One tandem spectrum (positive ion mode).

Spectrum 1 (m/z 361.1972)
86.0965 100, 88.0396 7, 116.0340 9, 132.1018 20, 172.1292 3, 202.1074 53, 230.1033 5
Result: Tentative formulas, best first: C16H29N2O7+, score 0.68. Top candidate: [M+H]+ of C16H28N2O7. Assuming C16H29N2O7+: fragment formulas: 230.1033 C10H16NO5+, 202.1074 C9H16NO4+, 132.1018 C6H14NO2+, 116.0340 C4H6NO3+, 88.0396 C3H6NO2+, 86.0965 C5H12N+. Elutes at 198 s.

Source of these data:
Organism: Pseudomonas psychrophila
Instrument: Q Exactive
Preparation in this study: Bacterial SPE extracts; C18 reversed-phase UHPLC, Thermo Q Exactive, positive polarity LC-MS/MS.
Treatment: 3 mM iron added
Method: C18 RP, positive, Q Exactive
Dose: 3 mM
Study: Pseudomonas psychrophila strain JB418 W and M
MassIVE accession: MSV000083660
